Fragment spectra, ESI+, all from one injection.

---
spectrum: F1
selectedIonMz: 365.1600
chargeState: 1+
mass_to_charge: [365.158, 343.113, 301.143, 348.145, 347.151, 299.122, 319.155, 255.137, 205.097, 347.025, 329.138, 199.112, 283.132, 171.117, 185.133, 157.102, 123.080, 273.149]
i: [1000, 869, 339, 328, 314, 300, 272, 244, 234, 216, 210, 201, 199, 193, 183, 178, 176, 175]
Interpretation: Ion formula probably C19H25O7+. (p = 0.72). Elutes at 291 s.
Assigned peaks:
- 123.080 = C8H11O+
- 157.102 = C12H13+
- 171.117 = C13H15+ (loss of C6H10O7)
- 185.133 = C14H17+ (loss of C5H8O7)
- 199.112 = C14H15O+ (loss of C5H10O6)
- 255.137 = C17H19O2+ (loss of C2H6O5)
- 273.149 = C17H21O3+ (loss of C2H4O4)
- 283.132 = C18H19O3+ (loss of CH6O4)
- 301.143 = C18H21O4+ (loss of CH2O2 + H2O)
- 319.155 = C18H23O5+ (loss of CH2O2)
- 329.138 = C19H21O5+ (loss of 2 H2O)
- 365.158 = C19H25O7+ (precursor)

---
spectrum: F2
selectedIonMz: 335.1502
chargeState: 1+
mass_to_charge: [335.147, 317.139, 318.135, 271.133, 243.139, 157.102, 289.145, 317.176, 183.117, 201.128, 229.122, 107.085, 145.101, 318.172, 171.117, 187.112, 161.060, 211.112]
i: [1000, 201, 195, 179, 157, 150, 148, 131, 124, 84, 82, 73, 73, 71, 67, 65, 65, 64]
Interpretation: Likely formula C18H22O6 ([M+H]+, ion C18H23O6+). A better scan would help confirm this. (p = 0.75). Elutes at 291 s.
Assigned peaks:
- 107.085 = C8H11+
- 145.101 = C11H13+ (loss of C7H10O6)
- 157.102 = C12H13+ (loss of C6H10O6)
- 161.060 = C10H9O2+ (loss of C8H14O4)
- 171.117 = C13H15+ (loss of C5H8O6)
- 183.117 = C14H15+ (loss of C4H8O6)
- 187.112 = C13H15O+ (loss of C5H8O5)
- 201.128 = C14H17O+ (loss of C4H6O5)
- 211.112 = C15H15O+ (loss of C3H8O5)
- 229.122 = C15H17O2+ (loss of C3H6O4)
- 243.139 = C16H19O2+ (loss of C2H4O4)
- 271.133 = C17H19O3+ (loss of CH2O2 + H2O)
- 317.139 = C18H21O5+ (loss of H2O)
- 335.147 = C18H23O6+ (precursor)

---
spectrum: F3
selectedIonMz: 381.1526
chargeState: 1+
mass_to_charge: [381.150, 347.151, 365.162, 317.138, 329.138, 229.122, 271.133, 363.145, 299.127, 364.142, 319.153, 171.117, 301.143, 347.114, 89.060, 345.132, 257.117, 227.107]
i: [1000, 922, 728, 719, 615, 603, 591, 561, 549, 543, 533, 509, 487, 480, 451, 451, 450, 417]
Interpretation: Mass differences fit 2 H2O to 345.132, CH2O2 + H2O to 317.138. Low-mass fragments fit 171.117 C13H15+, 89.060 C4H9O2+. Elutes at 292 s.

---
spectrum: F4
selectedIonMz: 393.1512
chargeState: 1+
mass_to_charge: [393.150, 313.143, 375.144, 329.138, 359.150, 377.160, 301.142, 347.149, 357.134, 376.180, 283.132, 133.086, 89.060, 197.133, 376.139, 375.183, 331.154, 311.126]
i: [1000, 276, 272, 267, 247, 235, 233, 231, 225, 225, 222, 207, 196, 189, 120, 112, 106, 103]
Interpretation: Likely metal adduct ion. (p = 0.66). Elutes at 292 s.

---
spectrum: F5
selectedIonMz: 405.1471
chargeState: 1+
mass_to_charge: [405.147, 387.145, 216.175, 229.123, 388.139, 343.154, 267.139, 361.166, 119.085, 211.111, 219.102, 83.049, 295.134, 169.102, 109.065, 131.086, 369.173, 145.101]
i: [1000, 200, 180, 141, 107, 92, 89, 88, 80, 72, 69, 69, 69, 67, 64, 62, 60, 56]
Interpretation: Low-mass fragments fit 169.102 C13H13+, 145.101 C11H13+, 131.086 C10H11+, 119.085 C9H11+, 109.065 C7H9O+, 83.049 C5H7O+. Elutes at 293 s.

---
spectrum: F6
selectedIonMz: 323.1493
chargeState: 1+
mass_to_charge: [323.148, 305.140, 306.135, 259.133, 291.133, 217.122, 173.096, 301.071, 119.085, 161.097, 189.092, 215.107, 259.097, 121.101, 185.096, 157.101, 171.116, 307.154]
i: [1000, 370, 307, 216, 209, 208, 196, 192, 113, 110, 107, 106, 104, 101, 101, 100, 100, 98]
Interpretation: Likely formula C17H22O6 ([M+H]+, ion C17H23O6+). (p = 0.75). Elutes at 293 s.
Assigned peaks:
- 119.085 = C9H11+
- 121.101 = C9H13+
- 157.101 = C12H13+ (loss of C5H10O6)
- 161.097 = C11H13O+ (loss of C6H10O5)
- 171.116 = C13H15+ (loss of C4H8O6)
- 173.096 = C12H13O+ (loss of C5H10O5)
- 185.096 = C13H13O+ (loss of C4H10O5)
- 189.092 = C12H13O2+ (loss of C5H10O4)
- 215.107 = C14H15O2+ (loss of C3H8O4)
- 217.122 = C14H17O2+ (loss of C3H6O4)
- 259.097 = C15H15O4+ (loss of C2H8O2)
- 259.133 = C16H19O3+ (loss of CH2O2 + H2O)
- 305.140 = C17H21O5+ (loss of H2O)
- 323.148 = C17H23O6+ (precursor)

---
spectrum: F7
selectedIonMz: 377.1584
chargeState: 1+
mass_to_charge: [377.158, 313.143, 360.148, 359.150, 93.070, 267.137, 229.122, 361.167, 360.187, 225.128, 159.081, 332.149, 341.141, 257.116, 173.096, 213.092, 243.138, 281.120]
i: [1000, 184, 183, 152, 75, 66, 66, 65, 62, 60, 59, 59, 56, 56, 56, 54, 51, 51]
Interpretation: Likely formula C20H24O7 ([M+H]+, ion C20H25O7+). (p = 0.89). Elutes at 293 s.
Assigned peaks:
- 93.070 = C7H9+
- 159.081 = C11H11O+
- 173.096 = C12H13O+
- 225.128 = C16H17O+ (loss of C4H8O6)
- 229.122 = C15H17O2+ (loss of C5H8O5)
- 243.138 = C16H19O2+ (loss of C4H6O5)
- 267.137 = C18H19O2+ (loss of C2H6O5)
- 313.143 = C19H21O4+ (loss of CH2O2 + H2O)
- 359.150 = C20H23O6+ (loss of H2O)
- 377.158 = C20H25O7+ (precursor)
Chance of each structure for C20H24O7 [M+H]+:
- Ailanthone, C=C1C(O)C2(O)OCC34C(CC5C(C)=CC(=O)C(O)C5(C)C23)OC(=O)CC14: 0.34
- Shinjudilactone, CC1=CC(=O)C(O)C2(C)C1CC1OC(=O)CC3C(C)C4(O)C(=O)OCC13C42: 0.08
- Fibaruretin B, CC12CC(c3ccoc3)OC(=O)C1CCC1(C)C2CC2OC(=O)C1(O)C2O: 0.03
- none of these: 0.55

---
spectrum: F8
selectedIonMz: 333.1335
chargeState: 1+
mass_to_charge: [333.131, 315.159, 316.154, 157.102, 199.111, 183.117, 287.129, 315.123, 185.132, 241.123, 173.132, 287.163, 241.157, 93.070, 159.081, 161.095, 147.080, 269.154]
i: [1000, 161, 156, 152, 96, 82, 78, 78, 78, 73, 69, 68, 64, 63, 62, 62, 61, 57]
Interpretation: Ion formula probably C18H21O6+. (p = 0.60). Elutes at 294 s.
Assigned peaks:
- 93.070 = C7H9+
- 147.080 = C10H11O+ (loss of C8H10O5)
- 157.102 = C12H13+ (loss of C6H8O6)
- 159.081 = C11H11O+ (loss of C7H10O5)
- 173.132 = C13H17+ (loss of C5H4O6)
- 183.117 = C14H15+ (loss of C4H6O6)
- 185.132 = C14H17+ (loss of C4H4O6)
- 199.111 = C14H15O+ (loss of C4H6O5)
- 241.123 = C16H17O2+ (loss of C2H4O4)
- 287.129 = C17H19O4+ (loss of CH2O2)
- 315.123 = C18H19O5+ (loss of H2O)
- 333.131 = C18H21O6+ (precursor)

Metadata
Source given for the study: environmental samples
Acquired on: Q Exactive
Preparation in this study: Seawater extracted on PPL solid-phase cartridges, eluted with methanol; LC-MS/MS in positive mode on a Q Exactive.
Method: positive mode
Extract: PPL solid-phase extraction
Material: seawater dissolved organic matter
Project: Marine DOM Hawaii K-Bay Survey
